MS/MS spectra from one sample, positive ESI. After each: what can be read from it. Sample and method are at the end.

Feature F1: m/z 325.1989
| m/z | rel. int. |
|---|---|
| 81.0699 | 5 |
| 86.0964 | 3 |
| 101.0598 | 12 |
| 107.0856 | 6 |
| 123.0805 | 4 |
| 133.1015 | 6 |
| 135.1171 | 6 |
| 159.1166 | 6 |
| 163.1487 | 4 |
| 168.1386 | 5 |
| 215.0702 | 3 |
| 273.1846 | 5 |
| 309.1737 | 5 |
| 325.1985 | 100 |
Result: Small ions: 168.1386 C10H18NO+, 163.1487 C12H19+, 159.1166 C12H15+, 135.1171 C10H15+, 133.1015 C10H13+, 123.0805 C8H11O+, 107.0856 C8H11+, 101.0598 C5H9O2+, 86.0964 C5H12N+, 81.0699 C6H9+. No confident formula. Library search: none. RT = 236 s

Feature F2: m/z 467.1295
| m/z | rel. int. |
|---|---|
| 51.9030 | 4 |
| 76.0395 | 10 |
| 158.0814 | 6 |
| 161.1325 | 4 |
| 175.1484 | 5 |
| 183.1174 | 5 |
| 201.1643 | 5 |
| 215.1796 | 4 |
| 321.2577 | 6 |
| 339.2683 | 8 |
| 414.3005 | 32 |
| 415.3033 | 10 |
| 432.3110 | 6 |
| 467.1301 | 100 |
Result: Small ions: 161.1325 C12H17+, 158.0814 C7H12NO3+, 76.0395 C2H6NO2+. No confident formula. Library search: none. RT = 261 s

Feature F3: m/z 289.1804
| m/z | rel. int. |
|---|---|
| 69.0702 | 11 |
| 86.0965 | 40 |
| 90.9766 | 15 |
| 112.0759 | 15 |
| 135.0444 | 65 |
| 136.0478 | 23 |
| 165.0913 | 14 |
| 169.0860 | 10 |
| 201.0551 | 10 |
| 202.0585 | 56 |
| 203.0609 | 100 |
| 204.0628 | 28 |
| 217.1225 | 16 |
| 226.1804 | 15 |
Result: Small ions: 165.0913 C10H13O2+, 112.0759 C6H10NO+, 86.0965 C5H12N+, 69.0702 C5H9+. No confident formula. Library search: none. RT = 276 s

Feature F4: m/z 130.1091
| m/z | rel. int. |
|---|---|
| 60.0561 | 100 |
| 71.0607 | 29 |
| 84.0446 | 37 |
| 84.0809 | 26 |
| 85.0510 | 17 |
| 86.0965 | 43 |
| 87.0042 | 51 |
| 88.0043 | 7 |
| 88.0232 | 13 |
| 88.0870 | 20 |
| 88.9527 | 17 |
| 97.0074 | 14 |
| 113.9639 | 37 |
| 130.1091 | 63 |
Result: C4H12N5+; most likely C4H11N5 as [M+H]+. No structure assigned. RT = 238 s

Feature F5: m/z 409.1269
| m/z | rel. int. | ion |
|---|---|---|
| 119.0858 | 15 | C9H11+ |
| 147.0808 | 12 |  |
| 157.1015 | 3 |  |
| 159.0806 | 4 | C11H11O+ |
| 171.0806 | 37 | C12H11O+ |
| 172.0842 | 4 |  |
| 185.0967 | 7 |  |
| 191.0330 | 100 | C11H8FS+ |
| 192.0364 | 14 |  |
| 213.0916 | 5 |  |
| 231.1017 | 39 | C14H15O3+ (C10H7FS lost) |
| 232.1053 | 7 |  |
| 331.0950 | 4 | C22H16FS+ (C2H6O3 lost) |
| 349.1056 | 8 | C22H18FOS+ (C2H4O2 lost) |
Result: The ion is C24H22FO3S+. Likely class: Organooxygen compounds. RT = 263 s.
Possible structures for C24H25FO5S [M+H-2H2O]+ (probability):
Canagliflozin, Cc1ccc(C2OC(CO)C(O)C(O)C2O)cc1Cc1ccc(-c2ccc(F)cc2)s1 30%
Cc1ccc(C2OC(CO)C(O)C(O)C2O)cc1Cc1ccc(-c2cccc(F)c2)s1 6%
other 64%

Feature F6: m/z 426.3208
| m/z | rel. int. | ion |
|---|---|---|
| 58.0656 | 9 |  |
| 81.0700 | 19 | C6H9+ |
| 95.0855 | 16 | C7H11+ |
| 123.1171 | 12 | C9H15+ |
| 135.1169 | 10 | C10H15+ |
| 159.1168 | 14 | C12H15+ |
| 213.1640 | 9 | C16H21+ |
| 218.0813 | 19 |  |
| 303.1703 | 11 |  |
| 337.2538 | 10 | C24H33O+ (H11NO4 lost) |
| 355.2634 | 100 | C24H35O2+ (H9NO3 lost) |
| 356.2677 | 17 |  |
| 373.2737 | 36 | C24H37O3+ (2 H2O + NH3 lost) |
| 374.2768 | 14 |  |
Result: [M+NH4]+ of C24H40O5; best candidate, uncertain: Muricholic acid, CC(CCC(=O)O)C1CCC2C3C(O)C(O)C4CC(O)CCC4(C)C3CCC12C. Likely class: Steroids and steroid derivatives. RT = 231 s.
Possible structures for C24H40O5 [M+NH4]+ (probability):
Muricholic acid, CC(CCC(=O)O)C1CCC2C3C(O)C(O)C4CC(O)CCC4(C)C3CCC12C 58%
cholic acid, CC(CCC(=O)O)C1CCC2C3C(O)CC4CC(O)CCC4(C)C3CC(O)C12C 11%
other 31%

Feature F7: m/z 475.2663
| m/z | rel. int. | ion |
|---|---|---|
| 69.0702 | 12 | C5H9+ |
| 81.0700 | 25 | C6H9+ |
| 91.8889 | 10 |  |
| 93.0698 | 11 | C7H9+ |
| 95.0857 | 11 | C7H11+ |
| 107.0858 | 11 | C8H11+ |
| 119.0859 | 14 | C9H11+ |
| 125.0600 | 9 | C7H9O2+ |
| 165.0911 | 9 | C10H13O2+ |
| 250.1782 | 24 |  |
| 304.2638 | 14 |  |
| 341.1728 | 100 | C19H26NaO4+ (C6H14O3 lost) |
| 342.1754 | 26 |  |
| 475.2671 | 39 | precursor |
Result: C25H40NaO7+; most likely C25H40O7 as [M+Na]+. No structure assigned. A better scan would help confirm this. RT = 252 s.
Possible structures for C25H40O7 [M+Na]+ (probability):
CCC(C)(C)C(=O)OC1CC(CO)C=C2C=CC(C)C(CCC(O)CC(O)CC(=O)O)C21 22%
CCC(C)(C)C(=O)OC1CC(C)C(O)C2=CC(O)C(C)C(CCC3CC(O)CC(=O)O3)C21 16%
other 62%

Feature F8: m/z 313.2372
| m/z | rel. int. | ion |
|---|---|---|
| 67.0546 | 46 | C5H7+ |
| 71.0858 | 64 | C5H11+ |
| 81.0701 | 42 | C6H9+ |
| 93.0699 | 49 | C7H9+ |
| 95.0855 | 59 | C7H11+ |
| 99.0805 | 46 | C6H11O+ |
| 107.0856 | 33 | C8H11+ |
| 109.1013 | 38 | C8H13+ |
| 141.1277 | 100 | C9H17O+ (C9H16O3 lost) |
| 166.1229 | 70 |  |
| 167.1261 | 37 |  |
| 169.1225 | 44 | C10H17O2+ (C8H16O2 lost) |
| 277.2166 | 69 | C18H29O2+ (2 H2O lost) |
| 295.2267 | 84 | C18H31O3+ (H2O lost) |
Result: C18H33O4+; most likely C18H32O4 as [M+H]+. No structure assigned. RT = 252 s

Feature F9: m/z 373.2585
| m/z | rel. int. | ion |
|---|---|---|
| 81.0701 | 24 | C6H9+ |
| 93.0699 | 18 | C7H9+ |
| 107.0857 | 22 | C8H11+ |
| 121.1015 | 45 | C9H13+ |
| 139.1122 | 20 | C9H15O+ |
| 145.1014 | 16 | C11H13+ |
| 178.0325 | 60 |  |
| 193.1230 | 17 | C12H17O2+ (C8H20O4 lost) |
| 273.1852 | 26 | C18H25O2+ (C2H12O4 lost) |
| 291.1954 | 21 | C18H27O3+ (C2H10O3 lost) |
| 305.2585 | 19 |  |
| 317.2226 | 59 |  |
| 355.2634 | 100 |  |
| 356.2672 | 29 |  |
Result: Best ion formula, uncertain: C20H37O6+. RT = 265 s

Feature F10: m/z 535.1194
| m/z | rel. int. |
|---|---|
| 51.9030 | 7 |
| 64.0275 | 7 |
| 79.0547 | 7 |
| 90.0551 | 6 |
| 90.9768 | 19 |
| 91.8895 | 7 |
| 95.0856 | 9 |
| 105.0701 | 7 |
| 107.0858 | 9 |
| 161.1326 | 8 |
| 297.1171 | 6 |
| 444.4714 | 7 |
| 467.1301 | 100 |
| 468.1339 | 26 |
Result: Small ions: 161.1326 C12H17+, 107.0858 C8H11+, 105.0701 C8H9+, 95.0856 C7H11+, 90.0551 C3H8NO2+, 79.0547 C6H7+. No confident formula. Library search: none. RT = 264 s

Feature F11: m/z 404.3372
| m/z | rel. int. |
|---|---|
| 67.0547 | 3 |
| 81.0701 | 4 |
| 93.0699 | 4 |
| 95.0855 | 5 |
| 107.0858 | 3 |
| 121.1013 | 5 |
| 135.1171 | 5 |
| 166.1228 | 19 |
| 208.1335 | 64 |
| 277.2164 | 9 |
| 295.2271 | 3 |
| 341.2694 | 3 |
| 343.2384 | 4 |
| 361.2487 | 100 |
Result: Small ions: 166.1228 C10H16NO+, 95.0855 C7H11+. No confident formula. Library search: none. RT = 268 s

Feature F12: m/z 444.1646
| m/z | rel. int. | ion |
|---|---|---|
| 119.0858 | 44 | C9H11+ |
| 147.0808 | 29 |  |
| 157.1014 | 10 | C12H13+ |
| 159.0807 | 11 | C11H11O+ |
| 161.0963 | 16 | C11H13O+ |
| 171.0807 | 13 | C12H11O+ |
| 185.0969 | 8 |  |
| 189.0918 | 8 |  |
| 191.0330 | 100 | C11H8FS+ |
| 192.0365 | 10 |  |
| 231.1017 | 13 | C14H15O3+ |
| 249.1123 | 65 | C14H17O4+ (C10H10FNS lost) |
| 250.1159 | 9 |  |
| 267.1229 | 23 |  |
Result: C24H27FNO4S+; most likely C24H23FO4S as [M+NH4]+. No structure assigned. RT = 263 s.
Possible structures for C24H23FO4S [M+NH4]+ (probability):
Cc1ccc(C2CC(=O)C(O)C(CO)O2)cc1Cc1ccc(-c2ccc(F)cc2)s1 21%
Cc1ccc(C2OC(CO)CC(=O)C2O)cc1Cc1ccc(-c2ccc(F)cc2)s1 12%
C=C1OC(c2ccc(C)c(Cc3ccc(-c4ccc(F)cc4)s3)c2)C(O)C(O)C1O (in silico) 3%
Cc1ccc(C2OC(CO)C(O)C=C2O)cc1Cc1ccc(-c2ccc(F)cc2)s1 (in silico) 3%
other 61%

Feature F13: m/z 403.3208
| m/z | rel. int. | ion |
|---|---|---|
| 81.0701 | 18 | C6H9+ |
| 95.0856 | 28 | C7H11+ |
| 129.0912 | 17 | C7H13O2+ |
| 145.1013 | 18 | C11H13+ |
| 147.1169 | 14 | C11H15+ |
| 159.1167 | 16 | C12H15+ |
| 166.1228 | 28 |  |
| 241.1951 | 15 | C18H25+ (C8H18O3 lost) |
| 250.1437 | 100 |  |
| 251.1472 | 14 |  |
| 253.1948 | 21 |  |
| 277.2162 | 14 | C18H29O2+ (C8H14O lost) |
| 385.3105 | 50 | C26H41O2+ (H2O lost) |
| 386.3142 | 25 |  |
Result: C26H43O3+; most likely C26H46O5 as [M+H-2H2O]+. No structure assigned. Likely class: Steroids and steroid derivatives. RT = 251 s

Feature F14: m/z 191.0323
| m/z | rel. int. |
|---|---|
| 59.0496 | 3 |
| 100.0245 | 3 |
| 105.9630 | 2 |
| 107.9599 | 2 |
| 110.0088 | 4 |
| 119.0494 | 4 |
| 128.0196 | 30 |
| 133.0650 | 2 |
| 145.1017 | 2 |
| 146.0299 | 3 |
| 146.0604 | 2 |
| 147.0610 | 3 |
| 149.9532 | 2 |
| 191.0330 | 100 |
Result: No confident formula. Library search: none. RT = 264 s

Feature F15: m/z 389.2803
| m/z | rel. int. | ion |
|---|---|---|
| 57.0704 | 30 | C4H9+ |
| 71.0858 | 14 | C5H11+ |
| 108.0446 | 8 | C6H6NO+ |
| 147.1173 | 4 | C11H15+ |
| 149.0236 | 100 | C8H5O3+ |
| 167.0342 | 9 |  |
| 270.1853 | 12 | C18H24NO+ (C5H13NO2 lost) |
| 272.2011 | 22 | C18H26NO+ (C5H11NO2 lost) |
| 273.2044 | 5 |  |
| 280.1699 | 5 |  |
| 298.1806 | 8 |  |
| 333.2173 | 18 | C19H29N2O3+ (C4H8 lost) |
| 371.2705 | 4 | C23H35N2O2+ (H2O lost) |
| 389.2801 | 69 | precursor |
Result: Tentatively CC(C)(C)NC(=O)C1CC(O)C2C3CCC4NC(=O)C=CC4(C)C3CCC12C or a related isomer (C23H36N2O3, [M+H]+). Likely class: Steroids and steroid derivatives. RT = 232 s.
Possible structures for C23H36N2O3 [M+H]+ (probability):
CC(C)(C)NC(=O)C1(O)CCC2C3CCC4NC(=O)C=CC4(C)C3CCC21C 9%
CC(C)(C)NC(=O)C1CCC2C3CC(O)C4NC(=O)C=CC4(C)C3CCC12C 4%
CC(C)(C)NC(=O)C1CC(O)C2C3CCC4NC(=O)C=CC4(C)C3CCC12C 4%
other 83%

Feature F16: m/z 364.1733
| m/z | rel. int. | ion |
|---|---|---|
| 55.0548 | 3 | C4H7+ |
| 81.0700 | 5 | C6H9+ |
| 93.0701 | 4 | C7H9+ |
| 97.0648 | 3 | C6H9O+ |
| 101.0598 | 14 | C5H9O2+ |
| 103.0391 | 4 | C4H7O3+ |
| 107.0856 | 4 | C8H11+ |
| 165.0912 | 3 | C10H13O2+ (C7H14NNaO4 lost) |
| 171.0807 | 5 | C12H11O+ (C5H16NNaO5 lost) |
| 207.0278 | 7 |  |
| 234.1102 | 35 | C11H17NNaO3+ (C6H10O3 lost) |
| 235.1135 | 3 |  |
| 293.2122 | 3 |  |
| 364.1732 | 100 | precursor |
Result: Best ion formula, uncertain: C17H27NNaO6+. RT = 232 s

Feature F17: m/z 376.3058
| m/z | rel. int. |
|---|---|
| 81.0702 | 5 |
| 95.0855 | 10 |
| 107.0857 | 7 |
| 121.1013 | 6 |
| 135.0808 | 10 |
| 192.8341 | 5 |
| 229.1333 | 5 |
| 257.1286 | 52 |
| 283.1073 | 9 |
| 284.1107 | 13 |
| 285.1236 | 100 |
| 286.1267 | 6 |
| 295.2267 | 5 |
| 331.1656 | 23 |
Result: Best ion formula, uncertain: C20H42NO5+. This ion alone may not settle the call. Some main peaks are unassigned, so the spectrum may be mixed. RT = 248 s

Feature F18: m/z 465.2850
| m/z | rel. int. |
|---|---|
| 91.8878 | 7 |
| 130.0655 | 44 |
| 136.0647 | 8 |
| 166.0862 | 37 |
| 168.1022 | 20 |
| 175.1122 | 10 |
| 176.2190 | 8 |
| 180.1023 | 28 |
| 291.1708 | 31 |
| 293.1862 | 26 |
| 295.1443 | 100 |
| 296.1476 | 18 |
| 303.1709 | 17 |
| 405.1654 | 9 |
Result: Small ions: 168.1022 C9H14NO2+, 130.0655 C9H8N+. No confident formula. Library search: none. RT = 253 s

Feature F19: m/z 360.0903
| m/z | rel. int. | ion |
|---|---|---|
| 121.0651 | 8 | C8H9O+ |
| 136.0220 | 21 | C7H6NS+ |
| 154.1229 | 12 |  |
| 164.0165 | 100 | C8H6NOS+ (C10H12O4 lost) |
| 165.0206 | 6 |  |
| 166.1228 | 68 |  |
| 184.0432 | 4 |  |
| 192.0117 | 27 | C9H6NO2S+ (C9H12O3 lost) |
| 194.0276 | 13 | C9H8NO2S+ (C9H10O3 lost) |
| 208.1335 | 42 |  |
| 210.0222 | 56 | C9H8NO3S+ (C9H10O2 lost) |
| 211.0255 | 5 |  |
| 296.0742 | 4 |  |
| 343.2397 | 5 |  |
Result: [M+H]+ of C18H17NO5S; best candidate, uncertain: COc1ccc(C2Sc3ccccc3N(CC(=O)O)C(=O)C2O)cc1. Likely class: Benzothiazepines. RT = 244 s.
Possible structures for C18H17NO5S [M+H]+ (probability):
COc1ccc(C2Sc3ccccc3N(CC(=O)O)C(=O)C2O)cc1 63%
other 37%

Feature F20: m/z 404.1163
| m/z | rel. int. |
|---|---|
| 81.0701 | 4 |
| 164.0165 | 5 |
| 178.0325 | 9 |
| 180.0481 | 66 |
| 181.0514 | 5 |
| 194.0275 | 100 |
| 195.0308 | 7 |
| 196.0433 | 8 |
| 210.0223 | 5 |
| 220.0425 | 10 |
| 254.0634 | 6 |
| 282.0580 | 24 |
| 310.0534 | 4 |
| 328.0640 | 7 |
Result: Formula candidates: C20H22NO6S+ 0.50. If right, neutral C20H21NO6S, [M+H]+. Assuming C20H22NO6S+: fragments: 328.0640 C17H14NO4S+, 310.0534 C17H12NO3S+, 282.0580 C16H12NO2S+, 254.0634 C15H12NOS+, 220.0425 C11H10NO2S+, 210.0223 C9H8NO3S+, 196.0433 C9H10NO2S+, 194.0275 C9H8NO2S+, 180.0481 C9H10NOS+, 178.0325 C9H8NOS+, 164.0165 C8H6NOS+. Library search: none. RT = 226 s

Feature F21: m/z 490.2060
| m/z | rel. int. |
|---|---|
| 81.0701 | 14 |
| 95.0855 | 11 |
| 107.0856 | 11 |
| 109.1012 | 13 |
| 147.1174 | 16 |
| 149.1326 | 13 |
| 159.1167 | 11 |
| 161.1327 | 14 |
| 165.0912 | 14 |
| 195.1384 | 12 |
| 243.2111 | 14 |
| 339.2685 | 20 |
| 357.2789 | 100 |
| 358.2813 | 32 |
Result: Small ions: 161.1327 C12H17+, 159.1167 C12H15+, 149.1326 C11H17+, 147.1174 C11H15+, 109.1012 C8H13+, 107.0856 C8H11+, 95.0855 C7H11+, 81.0701 C6H9+. No confident formula. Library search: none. RT = 262 s

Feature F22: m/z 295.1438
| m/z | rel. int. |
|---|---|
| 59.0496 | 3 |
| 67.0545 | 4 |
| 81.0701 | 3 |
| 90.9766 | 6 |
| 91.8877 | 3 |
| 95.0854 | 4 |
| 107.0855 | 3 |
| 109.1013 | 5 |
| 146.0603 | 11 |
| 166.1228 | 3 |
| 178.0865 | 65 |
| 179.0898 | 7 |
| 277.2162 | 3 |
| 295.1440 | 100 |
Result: Small ions: 109.1013 C8H13+, 95.0854 C7H11+, 67.0545 C5H7+, 59.0496 C3H7O+. Formula candidates: C18H19N2O2+ 0.23. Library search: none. RT = 237 s

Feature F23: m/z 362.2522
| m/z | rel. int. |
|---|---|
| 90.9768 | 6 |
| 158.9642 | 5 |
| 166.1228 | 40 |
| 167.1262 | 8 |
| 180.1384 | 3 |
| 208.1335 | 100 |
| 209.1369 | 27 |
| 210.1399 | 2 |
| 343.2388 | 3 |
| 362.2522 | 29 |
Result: Best ion formula, uncertain: C21H33N2O3+. What was isolated is the M+1 isotope of that ion. RT = 269 s

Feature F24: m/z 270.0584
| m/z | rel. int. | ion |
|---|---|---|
| 95.0855 | 14 |  |
| 119.0495 | 10 | C8H7O+ (C7H5NOS lost) |
| 120.0571 | 35 | C8H8O+• |
| 136.0220 | 100 | C7H6NS+ (C8H6O2 lost) |
| 137.0252 | 16 |  |
| 147.0445 | 10 | C9H7O2+ (C6H5NS lost) |
| 148.0219 | 50 | C8H6NS+ (C7H6O2 lost) |
| 176.0170 | 17 | C9H6NOS+ (C6H6O lost) |
| 184.1001 | 51 |  |
| 186.1107 | 11 |  |
| 224.1644 | 49 |  |
| 225.1681 | 12 |  |
| 242.0634 | 33 | C14H12NOS+ (CO lost) |
| 270.0586 | 56 | precursor |
Result: C15H12NO2S+; most likely C15H11NO2S as [M+H]+. No structure assigned. RT = 232 s

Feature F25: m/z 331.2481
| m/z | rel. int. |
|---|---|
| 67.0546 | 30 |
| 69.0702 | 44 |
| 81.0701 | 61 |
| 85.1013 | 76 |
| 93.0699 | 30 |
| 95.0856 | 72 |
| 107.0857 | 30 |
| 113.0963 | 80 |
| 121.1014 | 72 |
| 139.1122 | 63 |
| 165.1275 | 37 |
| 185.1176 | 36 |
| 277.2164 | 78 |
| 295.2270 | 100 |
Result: Neutral losses: 2 H2O to 295.2270, 3 H2O to 277.2164. Small ions: 139.1122 C9H15O+, 121.1014 C9H13+, 113.0963 C7H13O+, 107.0857 C8H11+, 95.0856 C7H11+, 93.0699 C7H9+, 85.1013 C6H13+, 81.0701 C6H9+, 69.0702 C5H9+, 67.0546 C5H7+. No confident formula. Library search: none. RT = 267 s

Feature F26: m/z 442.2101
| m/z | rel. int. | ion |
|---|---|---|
| 81.0701 | 13 | C6H9+ |
| 83.0857 | 10 | C6H11+ |
| 95.0855 | 18 | C7H11+ |
| 99.0805 | 12 | C6H11O+ |
| 109.1014 | 10 | C8H13+ |
| 119.0859 | 9 | C9H11+ |
| 130.0655 | 8 | C9H8N+ |
| 188.0689 | 14 | C9H11NNaO2+ |
| 202.0844 | 45 | C10H13NNaO2+ |
| 313.1525 | 21 | C16H22N2NaO3+ (C9H7N lost) |
| 317.1256 | 31 | C18H18N2NaO2+ (C7H11NO lost) |
| 318.1297 | 11 |  |
| 325.1526 | 30 | C17H22N2NaO3+ (C8H7N lost) |
| 442.2104 | 100 | precursor |
Result: C25H29N3NaO3+; most likely C25H29N3O3 as [M+Na]+. No structure assigned. RT = 252 s

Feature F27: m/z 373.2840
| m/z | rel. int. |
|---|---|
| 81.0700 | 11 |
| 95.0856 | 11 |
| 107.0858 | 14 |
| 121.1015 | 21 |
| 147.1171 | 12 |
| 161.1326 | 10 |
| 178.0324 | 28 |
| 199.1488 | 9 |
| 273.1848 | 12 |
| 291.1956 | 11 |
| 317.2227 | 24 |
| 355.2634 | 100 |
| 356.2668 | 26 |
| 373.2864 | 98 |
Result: Neutral losses: C4H8 to 317.2227. Small ions: 161.1326 C12H17+, 147.1171 C11H15+, 121.1015 C9H13+, 107.0858 C8H11+, 95.0856 C7H11+, 81.0700 C6H9+. No confident formula. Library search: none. RT = 265 s

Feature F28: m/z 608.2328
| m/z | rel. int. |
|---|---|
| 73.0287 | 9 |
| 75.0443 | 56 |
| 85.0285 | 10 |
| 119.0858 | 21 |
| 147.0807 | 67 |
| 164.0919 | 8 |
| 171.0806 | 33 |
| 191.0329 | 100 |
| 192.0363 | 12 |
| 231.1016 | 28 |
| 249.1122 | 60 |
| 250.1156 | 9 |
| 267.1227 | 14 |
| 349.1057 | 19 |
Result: Small ions: 164.0919 C6H14NO4+, 119.0858 C9H11+, 85.0285 C4H5O2+, 75.0443 C3H7O2+, 73.0287 C3H5O2+. No confident formula. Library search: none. RT = 247 s

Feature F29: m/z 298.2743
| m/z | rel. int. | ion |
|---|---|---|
| 67.0546 | 30 | C5H7+ |
| 69.0702 | 19 | C5H9+ |
| 81.0701 | 36 | C6H9+ |
| 83.0857 | 27 | C6H11+ |
| 93.0699 | 9 | C7H9+ |
| 95.0856 | 44 | C7H11+ |
| 97.1012 | 12 | C7H13+ |
| 109.1014 | 21 | C8H13+ (C10H23NO2 lost) |
| 119.0858 | 15 | C9H11+ (C9H25NO2 lost) |
| 121.1014 | 19 | C9H13+ (C9H23NO2 lost) |
| 133.1015 | 11 | C10H13+ (C8H23NO2 lost) |
| 149.0964 | 11 | C10H13O+ (C8H23NO lost) |
| 280.2636 | 100 | C18H34NO+ (H2O lost) |
| 281.2672 | 28 |  |
Result: Tentatively the lipid SPB 18:2;O2 (C18H35NO2, [M+H]+). RT = 275 s

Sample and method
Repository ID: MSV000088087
